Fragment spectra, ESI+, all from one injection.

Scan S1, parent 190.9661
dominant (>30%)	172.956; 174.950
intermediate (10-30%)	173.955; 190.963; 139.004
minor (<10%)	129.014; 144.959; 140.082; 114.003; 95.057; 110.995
C7H5Cl2O2+; most likely C7H4Cl2O2 as [M+H]+. No structure assigned. Class: Benzene and substituted derivatives. This scan alone may not settle the call. Eluted at 252 s.
Possible structures for C7H4Cl2O2 [M+H]+ (probability): 41% 2,4-Dichlorobenzoic acid, O=C(O)c1ccc(Cl)cc1Cl; 5% 2,6-dichlorobenzoic acid, O=C(O)c1c(Cl)cccc1Cl; 5% 2,5-dichlorobenzoic acid, O=C(O)c1cc(Cl)ccc1Cl; 49% none of these
Peak formulas, by exact mass: 144.959 C6H3Cl2+; 172.956 C7H3Cl2O+

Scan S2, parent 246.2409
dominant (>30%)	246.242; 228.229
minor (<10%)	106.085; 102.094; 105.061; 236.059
Ion formula probably C14H32NO2+. This scan alone may not settle the call. Eluted at 253 s.

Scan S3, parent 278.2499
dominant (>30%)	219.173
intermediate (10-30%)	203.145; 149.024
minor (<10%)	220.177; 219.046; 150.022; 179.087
Ion formula probably C18H32NO+. Class: Benzene and substituted derivatives. This scan alone may not settle the call. Eluted at 264 s.
Peak formulas, by exact mass: 219.173 C15H23O+

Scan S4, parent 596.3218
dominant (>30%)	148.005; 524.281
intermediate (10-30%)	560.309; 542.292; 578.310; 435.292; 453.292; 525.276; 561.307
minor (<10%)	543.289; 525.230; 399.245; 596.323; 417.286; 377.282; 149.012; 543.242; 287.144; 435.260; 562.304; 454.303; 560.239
[M+Na]+ of C29H51NO8S; a weak lead is CC(CCC(O)C(C)C(=O)NCCS(=O)(=O)O)C1CCC2C3C(O)CC4CC(O)CCC4(C)C3CC(O)C12C or something close to it. Class: Steroids and steroid derivatives. Eluted at 267 s.
Peak formulas, by exact mass: 417.286 C22H41O7+; 578.310 C29H49NNaO7S+; 596.323 C29H51NNaO8S+ (precursor)

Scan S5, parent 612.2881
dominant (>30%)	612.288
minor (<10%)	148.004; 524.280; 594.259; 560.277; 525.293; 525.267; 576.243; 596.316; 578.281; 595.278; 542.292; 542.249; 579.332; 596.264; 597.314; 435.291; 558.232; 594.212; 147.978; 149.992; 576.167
Ion formula probably C32H44NaO10+. What was isolated is the M+1 isotope of that ion. Eluted at 267 s.

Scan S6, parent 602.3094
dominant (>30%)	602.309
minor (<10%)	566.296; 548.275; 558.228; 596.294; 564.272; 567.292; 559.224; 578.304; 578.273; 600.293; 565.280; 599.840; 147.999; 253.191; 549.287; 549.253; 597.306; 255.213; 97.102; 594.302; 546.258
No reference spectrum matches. No confident formula. Losses from the precursor: 3 H2O to 548.275. Eluted at 292 s.

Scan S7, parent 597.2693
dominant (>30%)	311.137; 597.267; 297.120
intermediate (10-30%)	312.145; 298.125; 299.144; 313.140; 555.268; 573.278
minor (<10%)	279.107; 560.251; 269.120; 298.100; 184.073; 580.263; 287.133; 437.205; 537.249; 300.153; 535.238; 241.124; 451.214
C34H37N4O6+; most likely C34H36N4O6 as [M+H]+. No structure assigned. Class: Tetrapyrroles and derivatives. This scan alone may not settle the call. Eluted at 329 s.
Peak formulas, by exact mass: 241.124 C16H17O2+; 279.107 C12H15N4O4+; 287.133 C11H19N4O5+; 298.100 C12H16N3O6+; 299.144 C22H19O+; 300.153 C13H22N3O5+; 312.145 C15H22NO6+; 437.205 C25H29N2O5+; 535.238 C32H31N4O4+; 537.249 C32H33N4O4+; 597.267 C34H37N4O6+ (precursor)

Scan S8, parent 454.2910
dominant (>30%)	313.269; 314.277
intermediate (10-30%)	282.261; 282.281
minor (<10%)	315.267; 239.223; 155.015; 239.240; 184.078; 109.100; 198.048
Ion formula C21H45NO7P+; adduct and structure open. This scan alone may not settle the call. Eluted at 352 s.

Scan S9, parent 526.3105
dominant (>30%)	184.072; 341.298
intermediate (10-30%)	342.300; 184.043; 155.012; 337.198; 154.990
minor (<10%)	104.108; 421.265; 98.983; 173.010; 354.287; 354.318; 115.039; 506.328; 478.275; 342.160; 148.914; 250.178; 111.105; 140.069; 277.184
A weak lead: LPS 18:0, C24H48NO9P, [M+H]+. This scan alone may not settle the call. Eluted at 393 s.
Peak formulas, by exact mass: 98.983 H4O4P+; 104.108 C5H14NO+; 115.039 C5H7O3+; 140.069 C7H10NO2+; 154.990 C6H4O3P+

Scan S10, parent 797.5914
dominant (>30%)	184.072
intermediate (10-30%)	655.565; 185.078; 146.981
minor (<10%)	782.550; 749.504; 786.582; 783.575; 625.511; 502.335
Ion formula probably C45H83NO8P+. Eluted at 420 s.

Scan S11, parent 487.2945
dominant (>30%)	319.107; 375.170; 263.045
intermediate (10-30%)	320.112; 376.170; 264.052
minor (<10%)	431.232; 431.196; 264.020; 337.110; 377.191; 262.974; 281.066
[M+H]+ of C29H43O4P; best candidate, uncertain: CC(C)(C)c1cc2c(c(C(C)(C)C)c1)OP(=O)(O)Oc1c(cc(C(C)(C)C)cc1C(C)(C)C)C2. Eluted at 425 s.
Possible structures for C29H43O4P [M+H]+ (probability): 57% CC(C)(C)c1cc2c(c(C(C)(C)C)c1)OP(=O)(O)Oc1c(cc(C(C)(C)C)cc1C(C)(C)C)C2; 43% none of these
Peak formulas, by exact mass: 263.045 C13H12O4P+; 319.107 C17H20O4P+; 375.170 C21H28O4P+; 431.232 C25H36O4P+

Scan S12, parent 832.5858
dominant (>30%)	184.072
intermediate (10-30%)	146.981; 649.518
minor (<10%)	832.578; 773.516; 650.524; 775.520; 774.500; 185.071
Ion formula probably C46H84NNaO8P+. Class: Glycerophospholipids. Eluted at 439 s.
Peak formulas, by exact mass: 146.981 C2H5NaO4P+; 774.500 C42H74NNaO8P+; 775.520 C43H77NaO8P+; 832.578 C46H84NNaO8P+ (precursor)

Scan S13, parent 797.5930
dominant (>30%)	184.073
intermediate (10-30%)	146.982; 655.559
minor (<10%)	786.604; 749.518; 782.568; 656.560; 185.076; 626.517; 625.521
Ion formula probably C45H83NO8P+. Eluted at 440 s.

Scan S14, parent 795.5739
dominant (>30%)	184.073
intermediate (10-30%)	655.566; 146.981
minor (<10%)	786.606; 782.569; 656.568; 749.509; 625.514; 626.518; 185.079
Ion formula probably C45H81NO8P+. Eluted at 443 s.

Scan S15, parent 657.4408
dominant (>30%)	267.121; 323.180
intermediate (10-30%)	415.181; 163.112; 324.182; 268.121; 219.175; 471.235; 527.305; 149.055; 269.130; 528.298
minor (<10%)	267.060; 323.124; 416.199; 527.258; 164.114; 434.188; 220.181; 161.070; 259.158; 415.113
[M+H]+ of C39H60O8; best candidate, uncertain: CC(C)(C)c1cc(CCC(=O)OCC(CO)(CO)COC(=O)CCc2cc(C(C)(C)C)c(O)c(C(C)(C)C)c2)cc(C(C)(C)C)c1O. Class: Benzene and substituted derivatives. Eluted at 447 s.
Possible structures for C39H60O8 [M+H]+ (probability): 62% CC(C)(C)c1cc(CCC(=O)OCC(CO)(CO)COC(=O)CCc2cc(C(C)(C)C)c(O)c(C(C)(C)C)c2)cc(C(C)(C)C)c1O; 7% CC(C)(C)c1cc(CCC(=O)OCC(C)(COC(=O)CCc2cc(C(C)(C)C)c(O)c(C(C)(C)C)c2)C(O)O)cc(C(C)(C)C)c1O; 31% none of these
Peak formulas, by exact mass: 163.112 C11H15O+; 219.175 C15H23O+; 267.121 C14H19O5+; 269.130 C21H17+; 323.124 C20H19O4+; 323.180 C25H23+; 471.235 C27H35O7+; 527.305 C31H43O7+

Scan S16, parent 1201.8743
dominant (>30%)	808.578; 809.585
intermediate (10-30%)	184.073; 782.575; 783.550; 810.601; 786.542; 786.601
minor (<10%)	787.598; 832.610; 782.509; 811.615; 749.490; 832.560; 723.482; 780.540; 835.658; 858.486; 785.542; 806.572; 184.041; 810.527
A weak lead: LPC O-24:2, C32H64NO6P, [2M+Na]+. This ion alone may not settle the call. Eluted at 450 s.

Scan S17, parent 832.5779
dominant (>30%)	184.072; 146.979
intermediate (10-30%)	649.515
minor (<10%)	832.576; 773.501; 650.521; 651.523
Ion formula probably C46H84NNaO8P+. Class: Glycerophospholipids. Eluted at 470 s.
Peak formulas, by exact mass: 773.501 C43H75NaO8P+; 832.576 C46H84NNaO8P+ (precursor)

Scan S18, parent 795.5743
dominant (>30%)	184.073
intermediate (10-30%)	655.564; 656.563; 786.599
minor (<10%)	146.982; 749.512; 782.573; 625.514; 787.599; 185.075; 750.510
Ion formula probably C45H81NO8P+. Eluted at 474 s.

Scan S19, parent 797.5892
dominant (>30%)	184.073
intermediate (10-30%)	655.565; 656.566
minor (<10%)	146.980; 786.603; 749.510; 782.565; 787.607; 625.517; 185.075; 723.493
Ion formula probably C45H83NO8P+. What was isolated is the M+1 isotope of that ion. Eluted at 475 s.

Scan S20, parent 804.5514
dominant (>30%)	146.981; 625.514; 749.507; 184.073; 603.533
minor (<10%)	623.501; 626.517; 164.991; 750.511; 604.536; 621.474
Ion formula probably C44H80NNaO8P+. Class: Glycerophospholipids. Eluted at 480 s.
Peak formulas, by exact mass: 146.981 C2H5NaO4P+; 164.991 C2H7NaO5P+

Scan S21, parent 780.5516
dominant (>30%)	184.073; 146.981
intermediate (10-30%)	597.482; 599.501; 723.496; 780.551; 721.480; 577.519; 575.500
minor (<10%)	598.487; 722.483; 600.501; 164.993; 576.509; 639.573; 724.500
Ion formula probably C42H80NNaO8P+. Class: Glycerophospholipids. Eluted at 492 s.
Peak formulas, by exact mass: 146.981 C2H5NaO4P+; 639.573 C41H76NaO3+; 721.480 C39H71NaO8P+; 723.496 C39H73NaO8P+; 780.551 C42H80NNaO8P+ (precursor)

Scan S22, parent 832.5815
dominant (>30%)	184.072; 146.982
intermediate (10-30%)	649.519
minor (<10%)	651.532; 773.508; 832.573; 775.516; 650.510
Ion formula probably C46H84NNaO8P+. Class: Glycerophospholipids. Eluted at 501 s.
Peak formulas, by exact mass: 146.982 C2H5NaO4P+; 773.508 C43H75NaO8P+; 775.516 C43H77NaO8P+; 832.573 C46H84NNaO8P+ (precursor)

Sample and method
Source given for the study: animalia
Instrument: maXis
Preparation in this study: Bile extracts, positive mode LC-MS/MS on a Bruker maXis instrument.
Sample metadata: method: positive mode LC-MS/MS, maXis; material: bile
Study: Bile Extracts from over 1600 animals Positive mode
